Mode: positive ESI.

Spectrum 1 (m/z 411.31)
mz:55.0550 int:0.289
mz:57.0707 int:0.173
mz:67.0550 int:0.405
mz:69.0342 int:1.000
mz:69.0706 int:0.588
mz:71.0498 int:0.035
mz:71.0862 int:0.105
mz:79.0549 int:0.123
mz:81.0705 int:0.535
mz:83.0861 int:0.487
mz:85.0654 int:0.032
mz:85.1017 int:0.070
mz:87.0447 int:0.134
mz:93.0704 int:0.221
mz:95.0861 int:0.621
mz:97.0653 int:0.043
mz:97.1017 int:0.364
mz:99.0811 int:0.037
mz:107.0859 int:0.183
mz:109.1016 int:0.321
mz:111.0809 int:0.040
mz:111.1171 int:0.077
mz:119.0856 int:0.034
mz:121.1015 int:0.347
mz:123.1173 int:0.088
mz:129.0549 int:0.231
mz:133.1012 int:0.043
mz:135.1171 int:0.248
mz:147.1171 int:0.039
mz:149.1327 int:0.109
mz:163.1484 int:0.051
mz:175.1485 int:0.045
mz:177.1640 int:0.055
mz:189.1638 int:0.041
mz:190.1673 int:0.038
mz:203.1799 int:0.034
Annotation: Fragments with one fitting formula: 163.1484 C12H19+, 149.1327 C11H17+, 135.1171 C10H15+, 129.0549 C6H9O3+, 123.1173 C9H15+, 121.1015 C9H13+, 111.1171 C8H15+, 109.1016 C8H13+, 107.0859 C8H11+, 97.1017 C7H13+, 95.0861 C7H11+, 93.0704 C7H9+, 87.0447 C4H7O2+, 85.1017 C6H13+, 83.0861 C6H11+, 81.0705 C6H9+, 79.0549 C6H7+, 71.0862 C5H11+, 69.0706 C5H9+, 69.0342 C4H5O+, 67.0550 C5H7+. It comes off at 454 s.

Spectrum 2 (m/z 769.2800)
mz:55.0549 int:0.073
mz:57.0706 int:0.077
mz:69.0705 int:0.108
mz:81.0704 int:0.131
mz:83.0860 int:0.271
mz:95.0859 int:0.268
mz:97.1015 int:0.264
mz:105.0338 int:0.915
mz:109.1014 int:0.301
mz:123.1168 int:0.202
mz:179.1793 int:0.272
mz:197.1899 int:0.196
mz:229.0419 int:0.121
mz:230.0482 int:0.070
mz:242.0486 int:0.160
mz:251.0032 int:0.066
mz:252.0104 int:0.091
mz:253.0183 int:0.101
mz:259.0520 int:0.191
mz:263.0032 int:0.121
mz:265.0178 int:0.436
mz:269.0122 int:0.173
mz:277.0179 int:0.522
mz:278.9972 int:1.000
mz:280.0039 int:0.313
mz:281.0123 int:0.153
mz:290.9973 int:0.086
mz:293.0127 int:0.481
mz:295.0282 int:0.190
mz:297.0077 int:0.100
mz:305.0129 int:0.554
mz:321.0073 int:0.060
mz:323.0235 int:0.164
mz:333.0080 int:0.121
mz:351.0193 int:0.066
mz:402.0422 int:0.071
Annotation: Fragments with one fitting formula: 123.1168 C9H15+, 109.1014 C8H13+, 97.1015 C7H13+, 95.0859 C7H11+, 83.0860 C6H11+, 81.0704 C6H9+, 69.0705 C5H9+, 55.0549 C4H7+. It comes off at 456 s.

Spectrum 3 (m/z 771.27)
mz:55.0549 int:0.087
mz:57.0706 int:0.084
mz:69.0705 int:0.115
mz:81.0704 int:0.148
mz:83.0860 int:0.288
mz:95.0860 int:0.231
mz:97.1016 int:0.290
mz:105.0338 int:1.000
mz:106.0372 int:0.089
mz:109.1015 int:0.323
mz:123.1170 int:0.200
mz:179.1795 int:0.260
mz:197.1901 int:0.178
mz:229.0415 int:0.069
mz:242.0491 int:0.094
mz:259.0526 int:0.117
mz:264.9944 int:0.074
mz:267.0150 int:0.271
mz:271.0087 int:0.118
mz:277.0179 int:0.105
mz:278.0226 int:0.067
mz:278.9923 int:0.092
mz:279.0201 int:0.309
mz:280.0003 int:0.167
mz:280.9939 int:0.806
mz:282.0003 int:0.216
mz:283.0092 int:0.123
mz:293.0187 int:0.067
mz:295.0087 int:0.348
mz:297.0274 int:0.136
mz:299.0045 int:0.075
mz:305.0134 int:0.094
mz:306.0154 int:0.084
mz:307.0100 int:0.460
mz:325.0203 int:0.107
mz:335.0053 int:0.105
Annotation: Fragments with one fitting formula: 123.1170 C9H15+, 109.1015 C8H13+, 97.1016 C7H13+, 95.0860 C7H11+, 83.0860 C6H11+, 81.0704 C6H9+, 69.0705 C5H9+, 57.0706 C4H9+. It comes off at 456 s.

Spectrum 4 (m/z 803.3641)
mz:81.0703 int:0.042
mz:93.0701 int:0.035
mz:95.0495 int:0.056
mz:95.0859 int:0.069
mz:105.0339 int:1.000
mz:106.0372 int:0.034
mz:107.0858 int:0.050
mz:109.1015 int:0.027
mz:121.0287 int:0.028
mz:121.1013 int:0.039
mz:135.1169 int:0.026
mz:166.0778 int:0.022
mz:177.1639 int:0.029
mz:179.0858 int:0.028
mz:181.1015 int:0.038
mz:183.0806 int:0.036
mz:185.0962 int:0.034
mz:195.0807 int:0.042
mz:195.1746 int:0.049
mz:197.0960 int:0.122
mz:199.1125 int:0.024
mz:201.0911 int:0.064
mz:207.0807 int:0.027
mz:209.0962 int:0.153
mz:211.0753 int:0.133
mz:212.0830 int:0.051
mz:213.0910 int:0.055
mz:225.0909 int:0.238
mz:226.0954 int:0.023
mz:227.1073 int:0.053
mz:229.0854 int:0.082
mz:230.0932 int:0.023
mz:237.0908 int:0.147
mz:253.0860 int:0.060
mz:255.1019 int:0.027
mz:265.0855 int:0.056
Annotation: Fragments with one fitting formula: 107.0858 C8H11+, 95.0859 C7H11+, 95.0495 C6H7O+. It comes off at 456 s.

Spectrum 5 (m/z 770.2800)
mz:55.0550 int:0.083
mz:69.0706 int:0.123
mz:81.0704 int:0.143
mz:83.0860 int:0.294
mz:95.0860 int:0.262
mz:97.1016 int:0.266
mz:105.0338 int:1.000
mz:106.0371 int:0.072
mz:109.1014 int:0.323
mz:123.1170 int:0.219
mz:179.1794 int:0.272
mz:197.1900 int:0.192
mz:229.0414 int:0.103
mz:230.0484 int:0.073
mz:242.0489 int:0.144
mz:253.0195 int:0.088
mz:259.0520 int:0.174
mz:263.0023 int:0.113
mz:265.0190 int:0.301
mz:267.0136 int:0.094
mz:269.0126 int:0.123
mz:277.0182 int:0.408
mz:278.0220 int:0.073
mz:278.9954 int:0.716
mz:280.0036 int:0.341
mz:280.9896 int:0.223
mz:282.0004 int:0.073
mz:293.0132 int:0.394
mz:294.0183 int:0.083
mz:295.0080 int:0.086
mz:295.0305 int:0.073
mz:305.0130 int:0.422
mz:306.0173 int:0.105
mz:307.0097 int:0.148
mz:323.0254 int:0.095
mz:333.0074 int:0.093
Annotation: Fragments with one fitting formula: 123.1170 C9H15+, 109.1014 C8H13+, 97.1016 C7H13+, 95.0860 C7H11+, 83.0860 C6H11+, 81.0704 C6H9+, 69.0706 C5H9+. It comes off at 456 s.

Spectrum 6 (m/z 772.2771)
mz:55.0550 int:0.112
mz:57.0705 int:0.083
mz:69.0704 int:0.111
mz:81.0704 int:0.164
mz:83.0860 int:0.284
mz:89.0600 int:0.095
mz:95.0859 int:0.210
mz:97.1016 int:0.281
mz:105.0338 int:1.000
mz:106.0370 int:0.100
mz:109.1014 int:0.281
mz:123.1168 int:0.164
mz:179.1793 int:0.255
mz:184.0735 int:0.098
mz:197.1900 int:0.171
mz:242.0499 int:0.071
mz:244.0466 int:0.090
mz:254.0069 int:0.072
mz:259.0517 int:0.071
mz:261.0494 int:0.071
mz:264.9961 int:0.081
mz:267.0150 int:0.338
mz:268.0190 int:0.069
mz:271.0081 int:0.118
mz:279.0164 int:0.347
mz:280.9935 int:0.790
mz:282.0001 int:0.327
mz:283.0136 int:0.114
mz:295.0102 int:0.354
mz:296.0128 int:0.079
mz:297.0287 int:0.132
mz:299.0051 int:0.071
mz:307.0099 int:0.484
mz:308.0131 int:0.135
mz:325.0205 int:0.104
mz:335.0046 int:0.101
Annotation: Fragments with one fitting formula: 123.1168 C9H15+, 109.1014 C8H13+, 97.1016 C7H13+, 95.0859 C7H11+, 89.0600 C4H9O2+, 83.0860 C6H11+, 81.0704 C6H9+, 69.0704 C5H9+, 57.0705 C4H9+. It comes off at 457 s.

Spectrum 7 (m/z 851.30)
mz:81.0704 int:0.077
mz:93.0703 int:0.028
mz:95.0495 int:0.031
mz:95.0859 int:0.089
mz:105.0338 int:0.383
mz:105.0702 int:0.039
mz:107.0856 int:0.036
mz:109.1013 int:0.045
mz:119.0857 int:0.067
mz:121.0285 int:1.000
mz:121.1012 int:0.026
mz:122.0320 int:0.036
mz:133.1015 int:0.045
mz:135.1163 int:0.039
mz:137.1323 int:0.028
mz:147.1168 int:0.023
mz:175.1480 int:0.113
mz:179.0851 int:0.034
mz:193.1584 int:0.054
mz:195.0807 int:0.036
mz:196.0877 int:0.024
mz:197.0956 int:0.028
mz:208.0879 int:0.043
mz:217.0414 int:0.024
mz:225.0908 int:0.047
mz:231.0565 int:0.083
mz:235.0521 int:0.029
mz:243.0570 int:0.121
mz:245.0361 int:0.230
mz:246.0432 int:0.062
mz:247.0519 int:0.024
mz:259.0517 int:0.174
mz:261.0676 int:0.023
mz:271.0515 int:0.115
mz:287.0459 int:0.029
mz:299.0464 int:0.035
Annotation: Fragments with one fitting formula: 119.0857 C9H11+, 95.0859 C7H11+, 81.0704 C6H9+. It comes off at 457 s.

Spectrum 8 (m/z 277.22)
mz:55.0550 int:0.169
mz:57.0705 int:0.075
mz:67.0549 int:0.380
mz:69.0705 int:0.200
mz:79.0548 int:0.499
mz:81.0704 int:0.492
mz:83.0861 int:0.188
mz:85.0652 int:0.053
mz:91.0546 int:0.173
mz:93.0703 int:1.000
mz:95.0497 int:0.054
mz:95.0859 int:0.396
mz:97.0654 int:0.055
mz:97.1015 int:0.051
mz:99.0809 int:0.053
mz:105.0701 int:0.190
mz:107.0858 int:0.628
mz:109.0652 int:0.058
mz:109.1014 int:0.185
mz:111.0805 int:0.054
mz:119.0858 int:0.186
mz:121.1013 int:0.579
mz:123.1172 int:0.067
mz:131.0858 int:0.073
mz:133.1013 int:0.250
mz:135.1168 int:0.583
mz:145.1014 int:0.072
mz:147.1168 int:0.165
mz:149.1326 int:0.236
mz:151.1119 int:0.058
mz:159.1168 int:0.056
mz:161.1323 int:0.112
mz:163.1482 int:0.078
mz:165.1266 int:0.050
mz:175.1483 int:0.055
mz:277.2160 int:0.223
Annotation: Fragments with one fitting formula: 69.0705 C5H9+, 67.0549 C5H7+, 57.0705 C4H9+. It comes off at 460 s.

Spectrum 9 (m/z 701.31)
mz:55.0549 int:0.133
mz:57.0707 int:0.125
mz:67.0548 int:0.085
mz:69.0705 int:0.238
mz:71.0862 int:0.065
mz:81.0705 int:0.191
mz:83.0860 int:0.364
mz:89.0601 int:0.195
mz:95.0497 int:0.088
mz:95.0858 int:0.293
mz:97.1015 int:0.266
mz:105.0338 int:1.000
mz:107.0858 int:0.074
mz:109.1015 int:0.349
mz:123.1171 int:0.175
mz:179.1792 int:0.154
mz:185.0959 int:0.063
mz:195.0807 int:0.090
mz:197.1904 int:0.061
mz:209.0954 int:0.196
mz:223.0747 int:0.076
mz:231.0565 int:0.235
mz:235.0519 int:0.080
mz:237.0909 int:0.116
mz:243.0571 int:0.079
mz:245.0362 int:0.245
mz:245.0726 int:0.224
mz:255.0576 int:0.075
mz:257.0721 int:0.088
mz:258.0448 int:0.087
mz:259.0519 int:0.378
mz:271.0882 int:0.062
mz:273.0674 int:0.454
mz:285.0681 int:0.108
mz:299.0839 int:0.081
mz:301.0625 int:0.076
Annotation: Fragments with one fitting formula: 123.1171 C9H15+, 109.1015 C8H13+, 107.0858 C8H11+, 97.1015 C7H13+, 95.0858 C7H11+, 95.0497 C6H7O+, 89.0601 C4H9O2+, 83.0860 C6H11+, 81.0705 C6H9+, 71.0862 C5H11+, 69.0705 C5H9+, 67.0548 C5H7+, 55.0549 C4H7+. It comes off at 460 s.

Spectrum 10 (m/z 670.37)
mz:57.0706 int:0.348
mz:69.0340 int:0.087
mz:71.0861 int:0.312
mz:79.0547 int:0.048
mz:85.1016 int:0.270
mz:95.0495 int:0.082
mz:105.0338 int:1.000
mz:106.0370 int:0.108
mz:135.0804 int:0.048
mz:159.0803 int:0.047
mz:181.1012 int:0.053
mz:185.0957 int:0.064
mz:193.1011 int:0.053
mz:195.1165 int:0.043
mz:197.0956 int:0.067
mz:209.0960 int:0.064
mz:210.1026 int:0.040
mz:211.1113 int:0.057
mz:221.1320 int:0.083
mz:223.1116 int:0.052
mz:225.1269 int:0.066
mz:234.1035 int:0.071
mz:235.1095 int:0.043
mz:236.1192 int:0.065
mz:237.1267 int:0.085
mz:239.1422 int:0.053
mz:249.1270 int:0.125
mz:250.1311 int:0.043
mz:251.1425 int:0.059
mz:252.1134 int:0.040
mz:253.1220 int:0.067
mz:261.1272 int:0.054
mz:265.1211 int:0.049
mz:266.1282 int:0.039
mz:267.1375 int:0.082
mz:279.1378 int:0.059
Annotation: Fragments with one fitting formula: 95.0495 C6H7O+, 85.1016 C6H13+, 71.0861 C5H11+, 69.0340 C4H5O+, 57.0706 C4H9+. It comes off at 460 s.

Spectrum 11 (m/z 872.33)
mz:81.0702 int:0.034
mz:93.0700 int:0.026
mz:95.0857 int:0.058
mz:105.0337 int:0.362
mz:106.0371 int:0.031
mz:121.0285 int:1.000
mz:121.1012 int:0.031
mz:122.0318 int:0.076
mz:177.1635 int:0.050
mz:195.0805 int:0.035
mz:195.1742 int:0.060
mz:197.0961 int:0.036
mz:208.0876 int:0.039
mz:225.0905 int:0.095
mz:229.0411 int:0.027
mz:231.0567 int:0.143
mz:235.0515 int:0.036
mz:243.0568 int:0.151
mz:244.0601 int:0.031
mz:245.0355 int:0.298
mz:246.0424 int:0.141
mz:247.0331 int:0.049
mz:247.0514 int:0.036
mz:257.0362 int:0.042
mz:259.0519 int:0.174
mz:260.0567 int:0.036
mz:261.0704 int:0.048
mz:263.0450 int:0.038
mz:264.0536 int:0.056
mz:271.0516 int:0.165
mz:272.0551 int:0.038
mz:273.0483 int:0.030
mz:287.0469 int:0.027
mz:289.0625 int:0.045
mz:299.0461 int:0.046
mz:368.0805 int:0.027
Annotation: Ion formula probably C45H56ClO15+. The selected precursor is its M+1 isotope peak. It comes off at 462 s.

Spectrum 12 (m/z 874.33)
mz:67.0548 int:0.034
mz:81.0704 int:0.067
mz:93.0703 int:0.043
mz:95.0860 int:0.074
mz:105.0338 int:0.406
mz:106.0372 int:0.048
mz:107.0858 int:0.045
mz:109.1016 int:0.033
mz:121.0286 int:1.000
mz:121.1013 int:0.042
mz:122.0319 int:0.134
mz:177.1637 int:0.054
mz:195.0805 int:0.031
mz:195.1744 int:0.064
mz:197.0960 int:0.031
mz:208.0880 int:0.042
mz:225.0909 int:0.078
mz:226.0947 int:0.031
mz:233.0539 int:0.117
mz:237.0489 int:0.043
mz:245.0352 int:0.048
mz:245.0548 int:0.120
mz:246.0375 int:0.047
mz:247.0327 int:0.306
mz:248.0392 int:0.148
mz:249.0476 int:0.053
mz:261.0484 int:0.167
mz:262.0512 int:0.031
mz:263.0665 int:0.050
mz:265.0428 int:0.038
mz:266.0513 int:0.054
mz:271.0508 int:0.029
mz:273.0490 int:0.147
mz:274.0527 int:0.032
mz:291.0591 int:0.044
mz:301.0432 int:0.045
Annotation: Fragments with one fitting formula: 95.0860 C7H11+, 81.0704 C6H9+. It comes off at 462 s.

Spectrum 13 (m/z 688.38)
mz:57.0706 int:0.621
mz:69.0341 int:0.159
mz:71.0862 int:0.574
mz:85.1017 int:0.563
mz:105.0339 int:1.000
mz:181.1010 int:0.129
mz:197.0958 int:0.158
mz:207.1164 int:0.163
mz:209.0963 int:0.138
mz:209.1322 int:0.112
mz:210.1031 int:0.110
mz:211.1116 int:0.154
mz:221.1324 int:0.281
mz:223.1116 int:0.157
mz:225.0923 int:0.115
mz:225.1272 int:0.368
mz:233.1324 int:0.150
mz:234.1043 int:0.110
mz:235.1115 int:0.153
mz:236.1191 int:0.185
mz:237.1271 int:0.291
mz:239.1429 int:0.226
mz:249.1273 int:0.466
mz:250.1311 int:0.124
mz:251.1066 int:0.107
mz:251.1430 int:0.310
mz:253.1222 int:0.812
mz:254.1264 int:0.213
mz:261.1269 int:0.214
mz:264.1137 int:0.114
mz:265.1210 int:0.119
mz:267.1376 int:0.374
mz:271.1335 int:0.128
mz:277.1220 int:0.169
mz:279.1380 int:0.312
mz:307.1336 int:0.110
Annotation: Fragments with one fitting formula: 85.1017 C6H13+, 71.0862 C5H11+, 69.0341 C4H5O+. It comes off at 462 s.

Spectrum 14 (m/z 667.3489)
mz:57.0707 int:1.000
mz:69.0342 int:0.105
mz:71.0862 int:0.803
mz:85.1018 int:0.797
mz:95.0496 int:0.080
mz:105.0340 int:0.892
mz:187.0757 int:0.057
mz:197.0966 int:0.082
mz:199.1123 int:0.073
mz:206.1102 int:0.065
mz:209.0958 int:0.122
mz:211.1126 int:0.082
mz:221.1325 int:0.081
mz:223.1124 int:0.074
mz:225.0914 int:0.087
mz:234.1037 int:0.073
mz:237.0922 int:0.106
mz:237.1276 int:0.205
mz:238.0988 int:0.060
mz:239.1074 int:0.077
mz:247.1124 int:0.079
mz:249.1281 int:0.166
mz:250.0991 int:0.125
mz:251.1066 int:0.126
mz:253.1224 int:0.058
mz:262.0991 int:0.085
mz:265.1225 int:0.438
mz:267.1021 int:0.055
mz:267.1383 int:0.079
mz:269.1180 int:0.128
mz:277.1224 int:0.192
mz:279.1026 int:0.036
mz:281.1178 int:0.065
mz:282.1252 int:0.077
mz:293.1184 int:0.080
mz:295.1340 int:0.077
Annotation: Fragments with one fitting formula: 95.0496 C6H7O+, 85.1018 C6H13+, 71.0862 C5H11+, 69.0342 C4H5O+. It comes off at 464 s.

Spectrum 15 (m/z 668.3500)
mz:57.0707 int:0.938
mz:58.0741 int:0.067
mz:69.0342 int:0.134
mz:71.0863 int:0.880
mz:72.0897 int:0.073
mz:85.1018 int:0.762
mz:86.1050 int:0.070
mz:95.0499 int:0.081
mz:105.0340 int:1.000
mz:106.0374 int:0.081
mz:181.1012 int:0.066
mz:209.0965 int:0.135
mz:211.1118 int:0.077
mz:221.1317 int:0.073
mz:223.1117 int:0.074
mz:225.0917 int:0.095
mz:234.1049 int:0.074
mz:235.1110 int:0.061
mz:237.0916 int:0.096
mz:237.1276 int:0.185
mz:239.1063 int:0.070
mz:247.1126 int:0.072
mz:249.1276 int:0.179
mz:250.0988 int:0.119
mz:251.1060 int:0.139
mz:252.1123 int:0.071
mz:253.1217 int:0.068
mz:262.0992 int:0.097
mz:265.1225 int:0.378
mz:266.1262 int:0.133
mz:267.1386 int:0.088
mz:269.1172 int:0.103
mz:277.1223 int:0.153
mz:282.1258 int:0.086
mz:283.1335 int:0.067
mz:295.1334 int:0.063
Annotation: Fragments with one fitting formula: 95.0499 C6H7O+, 85.1018 C6H13+, 71.0863 C5H11+. It comes off at 464 s.

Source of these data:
Species: Euphorbiaceae
Mass spectrometer: Q-Exactive Plus
Preparation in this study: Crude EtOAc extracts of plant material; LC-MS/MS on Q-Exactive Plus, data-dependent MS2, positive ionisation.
This injection: material: plant crude extract; setting: New Caledonia; method: Q-Exactive Plus, ddMS2, positive mode; extract: ethyl acetate
Study: New Caledonian Euphorbiaceae part2
